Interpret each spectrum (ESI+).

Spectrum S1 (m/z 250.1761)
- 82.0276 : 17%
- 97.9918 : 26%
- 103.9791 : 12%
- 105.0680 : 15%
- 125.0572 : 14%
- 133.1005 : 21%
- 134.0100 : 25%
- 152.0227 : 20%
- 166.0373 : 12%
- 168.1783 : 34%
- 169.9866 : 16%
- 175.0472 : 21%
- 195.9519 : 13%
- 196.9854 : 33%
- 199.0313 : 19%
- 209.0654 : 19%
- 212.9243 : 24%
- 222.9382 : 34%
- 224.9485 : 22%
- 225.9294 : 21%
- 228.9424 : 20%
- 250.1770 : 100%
Ion formula probably C13H25NNaO2+. Another ion of the same compound would help confirm this. Some main peaks are unassigned, so the spectrum may be mixed. Retention 8.2 min.

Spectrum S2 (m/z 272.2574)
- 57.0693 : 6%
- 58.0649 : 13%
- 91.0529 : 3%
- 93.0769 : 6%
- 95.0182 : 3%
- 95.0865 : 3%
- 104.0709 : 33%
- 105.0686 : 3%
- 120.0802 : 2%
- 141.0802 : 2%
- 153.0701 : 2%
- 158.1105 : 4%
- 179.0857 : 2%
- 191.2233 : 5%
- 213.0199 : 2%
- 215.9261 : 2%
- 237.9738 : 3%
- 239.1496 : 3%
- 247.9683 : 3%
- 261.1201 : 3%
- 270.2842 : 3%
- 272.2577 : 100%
C16H34NO2+; most likely C16H33NO2 as [M+H]+. No structure assigned. Retention 8.6 min.
Ranked candidates: 2-(Dodecyldimethylammonio)acetate, CCCCCCCCCCCC[N+](C)(C)CC(=O)[O-] as [M+H]+ 0.46; Dodecyl methacrylate, C=C(C)C(=O)OCCCCCCCCCCCC as [M+NH4]+ 0.07; dodecyl 2-(dimethylamino)acetate, CCCCCCCCCCCCOC(=O)CN(C)C as [M+H]+ 0.07; not listed 0.40
Annotated peaks: 272.2577 precursor; 104.0709 C4H10NO2+; 58.0649 C3H8N+; 57.0693 C4H9+

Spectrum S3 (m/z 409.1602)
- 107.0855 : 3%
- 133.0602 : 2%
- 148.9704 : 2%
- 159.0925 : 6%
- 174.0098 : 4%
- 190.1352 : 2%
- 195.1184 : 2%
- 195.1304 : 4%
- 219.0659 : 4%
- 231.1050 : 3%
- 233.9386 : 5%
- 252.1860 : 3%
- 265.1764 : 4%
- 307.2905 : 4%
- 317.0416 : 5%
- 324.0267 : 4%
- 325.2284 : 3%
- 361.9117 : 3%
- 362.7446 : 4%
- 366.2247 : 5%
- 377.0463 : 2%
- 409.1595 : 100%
Ion formula probably C22H26NaO6+. A better scan would help confirm this. Retention 8.7 min.

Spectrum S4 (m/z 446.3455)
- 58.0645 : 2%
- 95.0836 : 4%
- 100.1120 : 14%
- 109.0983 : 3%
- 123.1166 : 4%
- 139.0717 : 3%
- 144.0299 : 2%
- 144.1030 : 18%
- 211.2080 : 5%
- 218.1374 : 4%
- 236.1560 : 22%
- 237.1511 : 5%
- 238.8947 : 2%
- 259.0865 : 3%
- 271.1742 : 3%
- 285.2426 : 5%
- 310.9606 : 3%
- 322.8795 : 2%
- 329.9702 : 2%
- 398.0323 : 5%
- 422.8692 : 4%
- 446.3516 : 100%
Low-mass fragments fit 144.0299 C5H6NO4+, 123.1166 C9H15+, 100.1120 C6H14N+, 58.0645 C3H8N+. No formula scored well. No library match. Retention 8.8 min.

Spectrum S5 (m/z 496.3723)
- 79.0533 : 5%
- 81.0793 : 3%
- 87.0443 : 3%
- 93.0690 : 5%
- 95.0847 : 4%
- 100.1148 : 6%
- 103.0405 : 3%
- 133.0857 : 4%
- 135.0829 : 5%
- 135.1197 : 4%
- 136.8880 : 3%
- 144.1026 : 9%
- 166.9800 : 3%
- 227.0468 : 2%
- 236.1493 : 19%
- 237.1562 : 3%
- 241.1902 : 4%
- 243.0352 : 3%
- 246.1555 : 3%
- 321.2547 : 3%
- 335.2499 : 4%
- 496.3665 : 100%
Low-mass fragments fit 144.1026 C7H14NO2+, 95.0847 C7H11+, 93.0690 C7H9+, 87.0443 C4H7O2+, 79.0533 C6H7+. No formula scored well. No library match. Retention 8.9 min.

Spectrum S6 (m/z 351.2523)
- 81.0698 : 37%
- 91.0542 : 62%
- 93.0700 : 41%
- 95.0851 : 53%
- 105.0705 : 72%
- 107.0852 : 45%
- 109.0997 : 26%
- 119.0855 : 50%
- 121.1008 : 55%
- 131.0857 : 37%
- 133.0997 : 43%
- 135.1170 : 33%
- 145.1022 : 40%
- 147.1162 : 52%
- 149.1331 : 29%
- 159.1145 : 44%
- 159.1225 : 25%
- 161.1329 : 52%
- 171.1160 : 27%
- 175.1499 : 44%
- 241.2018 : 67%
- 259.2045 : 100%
Low-mass fragments fit 161.1329 C12H17+, 149.1331 C11H17+, 147.1162 C11H15+, 135.1170 C10H15+, 131.0857 C10H11+, 121.1008 C9H13+, 119.0855 C9H11+, 107.0852 C8H11+, 105.0705 C8H9+, 95.0851 C7H11+, 93.0700 C7H9+, 91.0542 C7H7+, 81.0698 C6H9+. No formula scored well. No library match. Retention 9.1 min.

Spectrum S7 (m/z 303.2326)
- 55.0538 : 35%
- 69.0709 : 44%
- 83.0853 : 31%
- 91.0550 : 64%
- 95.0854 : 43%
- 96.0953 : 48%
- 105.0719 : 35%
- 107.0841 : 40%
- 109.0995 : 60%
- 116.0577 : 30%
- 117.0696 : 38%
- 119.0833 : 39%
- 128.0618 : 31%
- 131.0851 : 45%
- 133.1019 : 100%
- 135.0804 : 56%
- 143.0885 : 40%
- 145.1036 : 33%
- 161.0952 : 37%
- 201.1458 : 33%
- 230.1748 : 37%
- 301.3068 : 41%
The ion is C20H31O2+. Some main peaks are unassigned, so the spectrum may be mixed. Retention 9.2 min.

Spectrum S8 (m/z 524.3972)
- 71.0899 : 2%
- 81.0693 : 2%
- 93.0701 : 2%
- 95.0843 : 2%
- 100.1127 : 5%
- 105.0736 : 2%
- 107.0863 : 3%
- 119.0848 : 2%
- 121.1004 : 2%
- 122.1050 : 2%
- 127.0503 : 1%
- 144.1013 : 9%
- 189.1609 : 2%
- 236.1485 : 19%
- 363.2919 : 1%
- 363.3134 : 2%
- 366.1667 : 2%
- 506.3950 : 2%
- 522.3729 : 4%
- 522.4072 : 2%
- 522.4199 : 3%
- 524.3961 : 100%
Ion formula probably C30H54NO6+. A better scan would help confirm this. Retention 9.3 min.
Annotated peaks: 524.3961 precursor; 363.3134 C23H41NO2+•; 236.1485 C10H22NO5+; 144.1013 C7H14NO2+; 121.1004 C9H13+; 119.0848 C9H11+; 107.0863 C8H11+; 100.1127 C6H14N+; 93.0701 C7H9+; 81.0693 C6H9+

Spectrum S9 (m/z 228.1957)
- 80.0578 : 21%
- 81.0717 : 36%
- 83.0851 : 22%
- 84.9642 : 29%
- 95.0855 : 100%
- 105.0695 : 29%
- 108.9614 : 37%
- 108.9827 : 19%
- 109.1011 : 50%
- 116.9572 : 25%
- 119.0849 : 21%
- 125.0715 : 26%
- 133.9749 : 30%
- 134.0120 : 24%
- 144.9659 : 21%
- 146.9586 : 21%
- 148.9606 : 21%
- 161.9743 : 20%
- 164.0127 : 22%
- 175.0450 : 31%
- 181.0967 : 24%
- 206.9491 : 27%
C13H26NO2+; most likely C13H22O2 as [M+NH4]+. No structure assigned. Some main peaks are unassigned, so the spectrum may be mixed. Retention 9.4 min.

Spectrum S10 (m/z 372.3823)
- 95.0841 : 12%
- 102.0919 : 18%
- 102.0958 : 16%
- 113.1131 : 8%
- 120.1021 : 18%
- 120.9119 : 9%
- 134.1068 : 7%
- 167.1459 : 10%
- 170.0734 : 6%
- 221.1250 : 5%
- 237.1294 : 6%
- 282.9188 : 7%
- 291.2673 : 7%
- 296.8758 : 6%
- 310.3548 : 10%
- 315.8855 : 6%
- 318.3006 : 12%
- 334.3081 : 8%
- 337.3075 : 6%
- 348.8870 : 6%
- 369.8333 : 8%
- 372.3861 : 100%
Ion formula probably C23H50NO2+. Retention 9.4 min.

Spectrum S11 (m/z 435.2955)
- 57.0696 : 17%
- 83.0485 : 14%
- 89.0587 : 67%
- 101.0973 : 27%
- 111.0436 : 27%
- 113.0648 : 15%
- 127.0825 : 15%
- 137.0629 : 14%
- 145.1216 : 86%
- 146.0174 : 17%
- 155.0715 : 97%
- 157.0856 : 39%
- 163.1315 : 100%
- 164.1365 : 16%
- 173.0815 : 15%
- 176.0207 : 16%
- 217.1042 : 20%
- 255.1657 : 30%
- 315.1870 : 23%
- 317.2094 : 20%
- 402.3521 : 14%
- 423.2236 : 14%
The ion is C22H43O8+. Retention 9.7 min.

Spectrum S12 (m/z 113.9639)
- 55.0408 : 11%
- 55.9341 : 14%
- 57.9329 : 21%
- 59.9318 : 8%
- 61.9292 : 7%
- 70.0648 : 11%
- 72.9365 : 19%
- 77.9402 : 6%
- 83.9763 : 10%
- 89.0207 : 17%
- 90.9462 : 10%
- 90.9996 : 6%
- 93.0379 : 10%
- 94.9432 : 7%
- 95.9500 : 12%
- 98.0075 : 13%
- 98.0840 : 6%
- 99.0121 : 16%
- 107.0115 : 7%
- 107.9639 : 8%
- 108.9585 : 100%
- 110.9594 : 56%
Likely inorganic or metal-containing ion. Retention 9.8 min.

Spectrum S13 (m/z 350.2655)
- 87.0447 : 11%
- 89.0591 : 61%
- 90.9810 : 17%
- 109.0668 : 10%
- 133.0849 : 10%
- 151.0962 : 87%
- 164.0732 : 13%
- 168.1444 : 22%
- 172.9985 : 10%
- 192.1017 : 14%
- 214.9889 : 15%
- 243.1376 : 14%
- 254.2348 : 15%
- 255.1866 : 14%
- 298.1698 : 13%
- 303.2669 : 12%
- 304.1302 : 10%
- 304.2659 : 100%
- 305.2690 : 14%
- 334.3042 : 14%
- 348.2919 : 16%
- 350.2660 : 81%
The ion is C19H37NNaO3+. Another ion of the same compound would help confirm this. Retention 10.2 min.

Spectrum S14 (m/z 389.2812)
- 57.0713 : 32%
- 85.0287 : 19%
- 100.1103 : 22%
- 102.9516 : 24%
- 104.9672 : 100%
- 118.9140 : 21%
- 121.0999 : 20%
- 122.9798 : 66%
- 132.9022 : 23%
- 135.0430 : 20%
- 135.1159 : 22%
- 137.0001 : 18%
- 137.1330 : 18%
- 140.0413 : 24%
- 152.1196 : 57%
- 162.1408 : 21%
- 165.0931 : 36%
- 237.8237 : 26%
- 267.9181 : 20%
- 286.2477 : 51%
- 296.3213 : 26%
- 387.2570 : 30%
Low-mass fragments fit 137.1330 C10H17+, 135.1159 C10H15+, 85.0287 C4H5O2+. No formula scored well. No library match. Retention 10.2 min.

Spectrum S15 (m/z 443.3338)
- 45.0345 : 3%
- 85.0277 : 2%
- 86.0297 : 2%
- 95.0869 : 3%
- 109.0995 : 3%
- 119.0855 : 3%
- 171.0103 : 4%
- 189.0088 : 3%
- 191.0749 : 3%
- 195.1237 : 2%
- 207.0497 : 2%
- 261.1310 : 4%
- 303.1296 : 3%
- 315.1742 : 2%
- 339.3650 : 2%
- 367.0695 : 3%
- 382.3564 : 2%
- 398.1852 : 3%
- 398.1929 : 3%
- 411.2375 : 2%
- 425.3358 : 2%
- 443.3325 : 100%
Low-mass fragments fit 119.0855 C9H11+, 85.0277 C4H5O2+. No formula scored well. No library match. Retention 10.2 min.

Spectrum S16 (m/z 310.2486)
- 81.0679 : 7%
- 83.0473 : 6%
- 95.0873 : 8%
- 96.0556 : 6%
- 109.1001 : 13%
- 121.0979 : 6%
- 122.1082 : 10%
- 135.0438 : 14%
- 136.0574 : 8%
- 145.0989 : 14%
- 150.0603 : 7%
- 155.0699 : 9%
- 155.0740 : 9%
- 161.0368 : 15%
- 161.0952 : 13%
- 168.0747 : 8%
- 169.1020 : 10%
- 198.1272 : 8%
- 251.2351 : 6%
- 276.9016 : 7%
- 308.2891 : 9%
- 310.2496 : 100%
No formula scored well. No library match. Retention 10.4 min.

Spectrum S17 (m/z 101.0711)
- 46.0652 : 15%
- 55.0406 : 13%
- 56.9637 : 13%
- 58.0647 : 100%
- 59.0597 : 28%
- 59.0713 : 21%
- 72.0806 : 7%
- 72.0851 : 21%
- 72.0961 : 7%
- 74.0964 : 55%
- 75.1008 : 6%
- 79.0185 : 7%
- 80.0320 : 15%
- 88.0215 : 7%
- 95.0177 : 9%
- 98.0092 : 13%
C4H9N2O+; most likely C4H8N2O as [M+H]+. No structure assigned. Retention 10.4 min.

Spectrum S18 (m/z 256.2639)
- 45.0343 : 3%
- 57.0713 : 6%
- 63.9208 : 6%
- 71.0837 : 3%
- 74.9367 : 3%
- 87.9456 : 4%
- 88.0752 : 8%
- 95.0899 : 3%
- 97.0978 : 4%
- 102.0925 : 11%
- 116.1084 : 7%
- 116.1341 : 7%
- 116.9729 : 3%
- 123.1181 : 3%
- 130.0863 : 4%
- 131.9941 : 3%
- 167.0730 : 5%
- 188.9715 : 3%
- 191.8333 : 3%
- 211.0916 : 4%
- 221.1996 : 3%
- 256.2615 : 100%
Low-mass fragments fit 88.0752 C4H10NO+, 45.0343 C2H5O+. No formula scored well. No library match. Retention 10.5 min.

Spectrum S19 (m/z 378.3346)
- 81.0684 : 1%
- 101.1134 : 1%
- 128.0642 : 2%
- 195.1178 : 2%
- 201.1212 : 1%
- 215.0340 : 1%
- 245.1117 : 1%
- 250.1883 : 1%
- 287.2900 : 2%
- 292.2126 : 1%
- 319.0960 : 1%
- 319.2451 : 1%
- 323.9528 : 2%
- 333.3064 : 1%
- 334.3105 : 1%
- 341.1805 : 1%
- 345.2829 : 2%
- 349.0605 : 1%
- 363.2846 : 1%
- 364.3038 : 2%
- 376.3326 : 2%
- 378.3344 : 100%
The ion is C22H45NNaO2+. Another ion of the same compound would help confirm this. Retention 10.5 min.

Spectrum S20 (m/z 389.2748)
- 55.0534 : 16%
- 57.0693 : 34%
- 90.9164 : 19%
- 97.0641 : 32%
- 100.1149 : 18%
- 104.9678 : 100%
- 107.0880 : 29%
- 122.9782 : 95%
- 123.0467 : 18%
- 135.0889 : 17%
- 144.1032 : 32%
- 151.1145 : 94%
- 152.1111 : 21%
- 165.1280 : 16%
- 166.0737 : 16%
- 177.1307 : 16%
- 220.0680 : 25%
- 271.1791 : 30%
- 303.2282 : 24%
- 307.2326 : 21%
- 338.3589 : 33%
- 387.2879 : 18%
Low-mass fragments fit 165.1280 C11H17O+, 57.0693 C4H9+, 55.0534 C4H7+. No formula scored well. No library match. Retention 10.8 min.

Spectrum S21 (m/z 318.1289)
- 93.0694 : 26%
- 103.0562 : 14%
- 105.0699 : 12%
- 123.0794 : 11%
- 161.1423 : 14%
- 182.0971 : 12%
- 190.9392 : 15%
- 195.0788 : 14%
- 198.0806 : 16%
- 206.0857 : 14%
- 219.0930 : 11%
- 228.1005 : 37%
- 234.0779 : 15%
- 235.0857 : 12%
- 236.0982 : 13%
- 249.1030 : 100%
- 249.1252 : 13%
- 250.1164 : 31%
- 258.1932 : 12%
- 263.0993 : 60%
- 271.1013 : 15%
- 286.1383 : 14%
Low-mass fragments fit 105.0699 C8H9+, 93.0694 C7H9+. No formula scored well. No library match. Retention 10.8 min.

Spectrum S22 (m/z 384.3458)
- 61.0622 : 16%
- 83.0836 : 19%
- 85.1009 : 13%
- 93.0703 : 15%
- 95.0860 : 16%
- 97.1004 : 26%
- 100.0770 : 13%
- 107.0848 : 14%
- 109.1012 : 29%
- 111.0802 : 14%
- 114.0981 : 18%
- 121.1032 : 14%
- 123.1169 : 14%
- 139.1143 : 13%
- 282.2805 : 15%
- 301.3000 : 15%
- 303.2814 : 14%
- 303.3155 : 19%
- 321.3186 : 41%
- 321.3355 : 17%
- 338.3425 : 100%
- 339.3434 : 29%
C23H46NO3+; most likely C23H45NO3 as [M+H]+. No structure assigned. Retention 10.8 min.
Annotated peaks: 338.3425 C22H44NO+ (CH2O2 lost); 282.2805 C18H36NO+; 123.1169 C9H15+; 111.0802 C7H11O+; 109.1012 C8H13+; 107.0848 C8H11+; 97.1004 C7H13+; 95.0860 C7H11+; 93.0703 C7H9+; 85.1009 C6H13+

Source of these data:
Sample origin: Dictyotales
Instrument: UHPLC-ESI-MS qTof
Preparation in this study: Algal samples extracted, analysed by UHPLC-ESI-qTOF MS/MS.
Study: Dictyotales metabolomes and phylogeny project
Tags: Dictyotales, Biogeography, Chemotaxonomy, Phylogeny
